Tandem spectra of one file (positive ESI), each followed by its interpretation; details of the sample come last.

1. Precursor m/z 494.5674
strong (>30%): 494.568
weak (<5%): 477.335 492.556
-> The ion is C34H72N+. tR 524 s.

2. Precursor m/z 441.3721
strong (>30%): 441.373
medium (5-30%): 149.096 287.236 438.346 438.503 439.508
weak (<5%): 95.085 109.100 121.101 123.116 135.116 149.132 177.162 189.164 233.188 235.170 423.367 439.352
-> The ion is C30H49O2+. A better scan would help confirm this. tR 535 s.
Chance of each structure for C30H48O2 [M+H]+: 0.19 11-oxo-alpha-amyrin, CC1CCC2(C)CCC3(C)C(=CC(=O)C4C5(C)CCC(O)C(C)(C)C5CCC43C)C2C1C; 0.04 11-oxo-beta-amyrin, CC1(C)CCC2(C)CCC3(C)C(=CC(=O)C4C5(C)CCC(O)C(C)(C)C5CCC43C)C2C1; 0.77 something else
Annotated peaks: m/z 95.085 C7H11+; m/z 109.100 C8H13+; m/z 121.101 C9H13+; m/z 123.116 C9H15+; m/z 135.116 C10H15+; m/z 149.096 C10H13O+; m/z 149.132 C11H17+; m/z 177.162 C13H21+; m/z 189.164 C14H21+; m/z 233.188 C16H25O+; m/z 235.170 C15H23O2+; m/z 287.236 C20H31O+; m/z 423.367 C30H47O+ (loss of H2O); m/z 441.373 C30H49O2+ (precursor)

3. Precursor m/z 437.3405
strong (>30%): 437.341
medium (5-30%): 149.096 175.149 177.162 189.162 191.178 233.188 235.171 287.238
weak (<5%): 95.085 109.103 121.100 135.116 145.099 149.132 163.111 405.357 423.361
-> Likely formula C30H44O2 ([M+H]+, ion C30H45O2+). A better scan would help confirm this. tR 535 s.
Chance of each structure for C30H44O2 [M+H]+: 0.09 CC1CCC2(C)CCC3(C)C(=CC(=O)C4C5(C)C=CC(=O)C(C)(C)C5CCC43C)C2C1C (in silico); 0.09 CC1(C)CCC2(C)CCC3(C)C(=CC(=O)C4C5(C)C=CC(=O)C(C)(C)C5CCC43C)C2C1 (in silico); 0.82 something else
Annotated peaks: m/z 95.085 C7H11+; m/z 109.103 C8H13+; m/z 121.100 C9H13+; m/z 135.116 C10H15+; m/z 149.096 C10H13O+; m/z 149.132 C11H17+; m/z 163.111 C11H15O+; m/z 175.149 C13H19+; m/z 177.162 C13H21+; m/z 189.162 C14H21+; m/z 191.178 C14H23+; m/z 233.188 C16H25O+; m/z 235.171 C15H23O2+; m/z 287.238 C20H31O+; m/z 437.341 C30H45O2+ (precursor)

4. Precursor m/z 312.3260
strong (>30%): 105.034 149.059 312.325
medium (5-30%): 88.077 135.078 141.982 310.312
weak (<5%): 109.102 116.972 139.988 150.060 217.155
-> The ion is C20H42NO+. A better scan would help confirm this. Much of the strong signal is not assigned to this ion. tR 536 s.

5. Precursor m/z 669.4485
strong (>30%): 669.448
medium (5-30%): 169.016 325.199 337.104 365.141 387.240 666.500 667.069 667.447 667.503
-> Best ion formula, uncertain: C35H67NaO8P+. Another ion of the same compound would help confirm this. tR 537 s.

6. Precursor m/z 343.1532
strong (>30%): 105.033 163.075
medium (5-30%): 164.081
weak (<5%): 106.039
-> [M+H]+ of C20H22O5; best candidate, uncertain: Di(propylene glycol) dibenzoate, CC(COCC(C)OC(=O)c1ccccc1)OC(=O)c1ccccc1. Class: Benzene and substituted derivatives. tR 539 s.
Chance of each structure for C20H22O5 [M+H]+: 0.61 Di(propylene glycol) dibenzoate, CC(COCC(C)OC(=O)c1ccccc1)OC(=O)c1ccccc1; 0.11 2-(2-benzoyloxypropoxy)propyl benzoate, CC(COC(=O)c1ccccc1)OCC(C)OC(=O)c1ccccc1; 0.10 3-(3-benzoyloxypropoxy)propyl benzoate, O=C(OCCCOCCCOC(=O)c1ccccc1)c1ccccc1; 0.09 2-(1-benzoyloxypropan-2-yloxy)propyl benzoate, CC(COC(=O)c1ccccc1)OC(C)COC(=O)c1ccccc1; 0.09 something else
Annotated peaks: m/z 105.033 C7H5O+; m/z 163.075 C10H11O2+

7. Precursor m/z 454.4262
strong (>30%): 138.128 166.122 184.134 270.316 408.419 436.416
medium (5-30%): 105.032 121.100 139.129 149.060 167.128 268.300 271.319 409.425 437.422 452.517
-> Tentatively 10-(octadecylamino)-10-oxodecanoic acid, CCCCCCCCCCCCCCCCCCNC(=O)CCCCCCCCC(=O)O or a related isomer (C28H55NO3, [M+H]+). Class: Fatty Acyls. tR 553 s.
Chance of each structure for C28H55NO3 [M+H]+: 0.68 10-(octadecylamino)-10-oxodecanoic acid, CCCCCCCCCCCCCCCCCCNC(=O)CCCCCCCCC(=O)O; 0.32 something else
Annotated peaks: m/z 105.032 C7H5O+; m/z 121.100 C9H13+; m/z 138.128 C9H16N+; m/z 166.122 C10H16NO+; m/z 184.134 C10H18NO2+; m/z 268.300 C18H38N+; m/z 270.316 C18H40N+; m/z 408.419 C27H54NO+ (loss of CH2O2); m/z 436.416 C28H54NO2+ (loss of H2O)

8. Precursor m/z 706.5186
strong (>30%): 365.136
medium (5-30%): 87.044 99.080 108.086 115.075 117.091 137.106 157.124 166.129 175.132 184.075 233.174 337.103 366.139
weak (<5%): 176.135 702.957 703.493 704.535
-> By mass alone: 157.124 C9H17O2+, 87.044 C4H7O2+. tR 555 s.

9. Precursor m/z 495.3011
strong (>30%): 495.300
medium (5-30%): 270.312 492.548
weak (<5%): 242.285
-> The ion is C29H45NaO3P+. Another ion of the same compound would help confirm this. tR 558 s.

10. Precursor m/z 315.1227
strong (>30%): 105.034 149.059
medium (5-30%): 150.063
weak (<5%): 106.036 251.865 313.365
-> [M+H]+ of C18H18O5; probably Diethylene glycol dibenzoate, O=C(OCCOCCOC(=O)c1ccccc1)c1ccccc1 or a near isomer. tR 562 s.
Chance of each structure for C18H18O5 [M+H]+: 0.42 Diethylene glycol dibenzoate, O=C(OCCOCCOC(=O)c1ccccc1)c1ccccc1; 0.58 something else
Annotated peaks: m/z 105.034 C7H5O+; m/z 149.059 C9H9O2+

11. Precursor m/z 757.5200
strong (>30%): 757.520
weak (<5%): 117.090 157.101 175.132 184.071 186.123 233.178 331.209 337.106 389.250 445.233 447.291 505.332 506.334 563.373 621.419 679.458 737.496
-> Best ion formula, uncertain: C42H75N2NaO6P+. Another ion of the same compound would help confirm this. tR 564 s.

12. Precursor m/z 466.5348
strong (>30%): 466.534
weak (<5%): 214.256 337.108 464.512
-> Best ion formula, uncertain: C32H68N+. tR 571 s.

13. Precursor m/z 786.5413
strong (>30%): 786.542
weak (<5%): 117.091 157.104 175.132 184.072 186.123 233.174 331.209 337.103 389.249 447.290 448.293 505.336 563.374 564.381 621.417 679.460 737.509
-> Probably PC O-36:6, C44H78NO7P, as [M+Na]+. Another ion of the same compound would help confirm this. tR 580 s.
Annotated peaks: m/z 117.091 C6H13O2+; m/z 175.132 C9H19O3+; m/z 233.174 C12H25O4+; m/z 786.542 C44H78NNaO7P+ (precursor)

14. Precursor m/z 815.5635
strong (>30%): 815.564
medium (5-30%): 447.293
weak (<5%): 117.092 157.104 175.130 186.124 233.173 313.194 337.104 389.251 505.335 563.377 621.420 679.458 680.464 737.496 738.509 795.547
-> Best ion formula, uncertain: C46H81NaO8P+. Another ion of the same compound would help confirm this. tR 589 s.

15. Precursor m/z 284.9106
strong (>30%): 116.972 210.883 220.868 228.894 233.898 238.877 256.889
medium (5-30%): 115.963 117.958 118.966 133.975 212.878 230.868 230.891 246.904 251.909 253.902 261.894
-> Reads as inorganic or metal-containing ion. tR 609 s.

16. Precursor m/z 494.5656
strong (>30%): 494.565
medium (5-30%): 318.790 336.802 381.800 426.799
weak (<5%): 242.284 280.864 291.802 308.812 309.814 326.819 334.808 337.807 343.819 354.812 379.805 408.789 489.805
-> Reads as inorganic or metal-containing ion. tR 622 s.

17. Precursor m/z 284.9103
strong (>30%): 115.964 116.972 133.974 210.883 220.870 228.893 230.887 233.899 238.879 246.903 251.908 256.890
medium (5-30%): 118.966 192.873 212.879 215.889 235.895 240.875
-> Reads as inorganic or metal-containing ion. tR 633 s.

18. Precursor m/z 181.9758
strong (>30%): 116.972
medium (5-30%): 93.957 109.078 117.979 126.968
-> Reads as inorganic or metal-containing ion. tR 637 s.

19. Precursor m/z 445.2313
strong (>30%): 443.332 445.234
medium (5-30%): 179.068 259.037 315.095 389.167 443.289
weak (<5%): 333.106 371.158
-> Best ion formula, uncertain: C20H39NaO7P+. Much of the strong signal is not assigned to this ion. tR 640 s.

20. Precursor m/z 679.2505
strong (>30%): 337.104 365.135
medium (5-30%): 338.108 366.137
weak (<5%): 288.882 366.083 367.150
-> Formula candidates: C38H40NaO10+, score 0.12. tR 650 s.

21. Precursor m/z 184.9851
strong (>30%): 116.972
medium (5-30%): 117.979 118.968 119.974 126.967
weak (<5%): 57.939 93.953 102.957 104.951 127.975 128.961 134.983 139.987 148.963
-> Reads as inorganic or metal-containing ion. tR 651 s.

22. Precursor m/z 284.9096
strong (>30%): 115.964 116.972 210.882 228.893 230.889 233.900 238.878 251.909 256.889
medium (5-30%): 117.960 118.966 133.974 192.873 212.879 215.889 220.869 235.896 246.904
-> Reads as inorganic or metal-containing ion. tR 669 s.

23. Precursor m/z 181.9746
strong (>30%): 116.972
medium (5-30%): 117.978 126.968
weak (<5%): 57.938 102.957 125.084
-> Reads as inorganic or metal-containing ion. tR 669 s.

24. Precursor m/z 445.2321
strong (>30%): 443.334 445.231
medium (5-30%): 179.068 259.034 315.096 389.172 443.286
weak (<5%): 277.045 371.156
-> Best ion formula, uncertain: C20H39NaO7P+. Much of the strong signal is not assigned to this ion. tR 670 s.

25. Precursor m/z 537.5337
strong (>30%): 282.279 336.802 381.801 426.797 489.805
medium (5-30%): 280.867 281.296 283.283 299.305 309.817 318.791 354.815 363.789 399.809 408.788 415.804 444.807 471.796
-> Tentatively N-[2-(hexadecanoylamino)ethyl]hexadecanamide, CCCCCCCCCCCCCCCC(=O)NCCNC(=O)CCCCCCCCCCCCCCC or a related isomer (C34H68N2O2, [M+H]+). Much of the strong signal is not assigned to this ion. tR 681 s.

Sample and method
Source: Homo sapiens
MS platform: maXis
Study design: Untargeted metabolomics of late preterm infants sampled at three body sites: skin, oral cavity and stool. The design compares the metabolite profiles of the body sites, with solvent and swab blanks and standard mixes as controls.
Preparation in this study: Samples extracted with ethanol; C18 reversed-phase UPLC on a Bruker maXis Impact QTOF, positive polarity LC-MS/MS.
Clinical group: healthy late preterm infant
Material: oral cavity swab
Method: C18 RP-UPLC maXis Impact positive mode
